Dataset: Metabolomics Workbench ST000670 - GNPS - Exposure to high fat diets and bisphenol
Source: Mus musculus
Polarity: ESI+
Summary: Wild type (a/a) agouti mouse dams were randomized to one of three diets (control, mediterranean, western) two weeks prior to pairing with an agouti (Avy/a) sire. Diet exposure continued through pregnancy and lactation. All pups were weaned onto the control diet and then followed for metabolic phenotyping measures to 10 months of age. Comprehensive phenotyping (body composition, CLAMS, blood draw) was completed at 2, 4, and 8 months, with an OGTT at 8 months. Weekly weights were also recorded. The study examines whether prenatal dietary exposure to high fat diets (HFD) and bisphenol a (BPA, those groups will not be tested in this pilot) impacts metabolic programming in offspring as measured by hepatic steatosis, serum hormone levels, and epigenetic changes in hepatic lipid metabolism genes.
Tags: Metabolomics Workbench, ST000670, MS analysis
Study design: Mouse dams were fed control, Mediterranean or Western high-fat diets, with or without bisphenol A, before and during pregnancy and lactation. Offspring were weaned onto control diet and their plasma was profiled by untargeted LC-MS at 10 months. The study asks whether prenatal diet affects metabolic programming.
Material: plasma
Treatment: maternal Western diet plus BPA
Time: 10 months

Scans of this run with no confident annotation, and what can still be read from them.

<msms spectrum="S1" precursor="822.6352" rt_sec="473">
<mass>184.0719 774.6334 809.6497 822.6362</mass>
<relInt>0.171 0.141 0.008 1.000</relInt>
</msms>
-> Likely formula C48H88NO7P ([M+H]+, ion C48H89NO7P+).

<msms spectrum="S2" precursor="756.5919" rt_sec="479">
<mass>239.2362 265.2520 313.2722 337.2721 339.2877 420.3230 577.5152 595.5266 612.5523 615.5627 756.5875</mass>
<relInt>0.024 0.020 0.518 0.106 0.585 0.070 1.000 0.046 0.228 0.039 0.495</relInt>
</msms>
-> Ion formula probably C43H83NO7P+. Class: Glycerophospholipids.

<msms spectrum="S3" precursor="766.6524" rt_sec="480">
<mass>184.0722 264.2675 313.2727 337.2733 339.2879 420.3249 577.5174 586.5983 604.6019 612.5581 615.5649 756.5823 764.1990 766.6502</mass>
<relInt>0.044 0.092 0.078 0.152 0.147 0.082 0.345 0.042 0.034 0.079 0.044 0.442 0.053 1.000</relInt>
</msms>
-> Peaks explained: 577.5174 C37H69O4+, 339.2879 C21H39O3+, 337.2733 C21H37O3+. Ion formula probably C46H88NO7+.

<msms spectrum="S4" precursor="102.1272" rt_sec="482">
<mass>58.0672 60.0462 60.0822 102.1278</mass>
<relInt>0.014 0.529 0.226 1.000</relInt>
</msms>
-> Ion formula probably C6H16N+.

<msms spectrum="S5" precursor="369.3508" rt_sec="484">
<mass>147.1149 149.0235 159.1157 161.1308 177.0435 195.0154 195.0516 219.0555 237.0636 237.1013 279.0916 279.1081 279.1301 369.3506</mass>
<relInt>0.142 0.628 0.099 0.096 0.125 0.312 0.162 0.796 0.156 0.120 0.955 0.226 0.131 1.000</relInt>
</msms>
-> Ion formula probably C27H45+. A better scan would help confirm this. Some main peaks are unassigned, so the spectrum may be mixed.

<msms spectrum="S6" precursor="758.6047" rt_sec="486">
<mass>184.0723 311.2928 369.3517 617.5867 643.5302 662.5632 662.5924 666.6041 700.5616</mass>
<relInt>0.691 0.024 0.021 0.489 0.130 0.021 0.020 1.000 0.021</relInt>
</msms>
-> Neutral losses: C2H8NO4P to 617.5867. Fragment formulas: 617.5867 C41H77O3+, 184.0723 C5H15NO4P+. Ion formula probably C43H85NO7P+. Class: Glycerophospholipids.

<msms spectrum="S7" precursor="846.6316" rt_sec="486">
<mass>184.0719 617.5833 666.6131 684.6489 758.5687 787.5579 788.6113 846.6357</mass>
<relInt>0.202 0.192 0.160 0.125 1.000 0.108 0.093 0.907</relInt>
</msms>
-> Neutral losses: C3H9N to 787.5579. Likely the lipid PC O-40:4 (C48H90NO7P, [M+Na]+). A better scan would help confirm this.

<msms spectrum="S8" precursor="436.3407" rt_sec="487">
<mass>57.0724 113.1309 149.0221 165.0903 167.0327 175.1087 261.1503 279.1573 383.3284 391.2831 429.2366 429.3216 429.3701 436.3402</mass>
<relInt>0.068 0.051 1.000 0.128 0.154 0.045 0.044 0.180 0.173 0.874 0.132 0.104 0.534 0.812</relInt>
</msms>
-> Neutral losses: C2H7N to 391.2831. Assigned ions: 391.2831 C24H39O4+, 279.1573 C16H23O4+, 149.0221 C8H5O3+. Ion formula probably C26H46NO4+.

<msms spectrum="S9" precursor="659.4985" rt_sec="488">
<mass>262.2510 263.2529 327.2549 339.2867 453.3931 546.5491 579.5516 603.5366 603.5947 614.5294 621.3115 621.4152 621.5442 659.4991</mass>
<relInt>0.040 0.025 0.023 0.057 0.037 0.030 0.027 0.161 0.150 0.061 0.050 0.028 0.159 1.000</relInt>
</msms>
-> The ion is C39H72KO5+. Another ion of the same compound would help confirm this.

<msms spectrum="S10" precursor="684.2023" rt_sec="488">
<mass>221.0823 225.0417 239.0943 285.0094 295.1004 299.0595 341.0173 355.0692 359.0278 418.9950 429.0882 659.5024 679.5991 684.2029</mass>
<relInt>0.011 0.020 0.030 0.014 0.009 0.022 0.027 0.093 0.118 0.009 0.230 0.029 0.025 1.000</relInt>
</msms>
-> Reads as siloxane background ion.

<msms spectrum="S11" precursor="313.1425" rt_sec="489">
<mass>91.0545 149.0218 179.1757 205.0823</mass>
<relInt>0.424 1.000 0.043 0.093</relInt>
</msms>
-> Assigned ions: 149.0218 C8H5O3+, 91.0545 C7H7+. Likely Benzyl butyl phthalate, CCCCOC(=O)c1ccccc1C(=O)OCc1ccccc1 or a close isomer (C19H20O4, [M+H]+). Class: Benzene and substituted derivatives.
Candidates for C19H20O4 [M+H]+, with the chance of each: Benzyl butyl phthalate, CCCCOC(=O)c1ccccc1C(=O)OCc1ccccc1 (0.45) | other (0.55)

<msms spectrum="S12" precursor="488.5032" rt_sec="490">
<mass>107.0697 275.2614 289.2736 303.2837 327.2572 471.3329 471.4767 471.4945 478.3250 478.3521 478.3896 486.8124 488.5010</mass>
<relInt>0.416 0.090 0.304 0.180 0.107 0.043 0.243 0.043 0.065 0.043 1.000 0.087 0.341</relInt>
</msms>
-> Neutral losses: NH3 to 471.4767. The ion is C30H66NO3+. A better scan would help confirm this.

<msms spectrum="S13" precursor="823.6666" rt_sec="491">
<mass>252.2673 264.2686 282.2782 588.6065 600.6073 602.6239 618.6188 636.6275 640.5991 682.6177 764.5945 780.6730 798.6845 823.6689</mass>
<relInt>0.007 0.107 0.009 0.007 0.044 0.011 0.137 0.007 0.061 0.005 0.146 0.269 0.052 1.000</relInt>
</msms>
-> Neutral losses: C3H9N to 764.5945. The ion is C46H93N2NaO6P+. A better scan would help confirm this.

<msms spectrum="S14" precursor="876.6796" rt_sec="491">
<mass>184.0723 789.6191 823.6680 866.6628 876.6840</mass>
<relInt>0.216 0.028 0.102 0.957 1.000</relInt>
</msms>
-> Ion formula probably C52H95NO7P+. A better scan would help confirm this.

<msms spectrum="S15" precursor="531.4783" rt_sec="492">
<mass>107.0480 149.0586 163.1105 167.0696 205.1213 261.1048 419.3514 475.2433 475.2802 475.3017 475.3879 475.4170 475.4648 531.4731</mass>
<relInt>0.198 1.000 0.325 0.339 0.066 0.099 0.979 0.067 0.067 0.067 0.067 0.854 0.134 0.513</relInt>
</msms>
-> Peaks explained: 419.3514 C27H47O3+, 149.0586 C9H9O2+. Likely Irganox 1076, CCCCCCCCCCCCCCCCCCOC(=O)CCc1cc(C(C)(C)C)c(O)c(C(C)(C)C)c1 or a close isomer (C35H62O3, [M+H]+). Class: Fatty Acyls.
Candidates for C35H62O3 [M+H]+, with the chance of each: Irganox 1076, CCCCCCCCCCCCCCCCCCOC(=O)CCc1cc(C(C)(C)C)c(O)c(C(C)(C)C)c1 (0.76) | other (0.24)
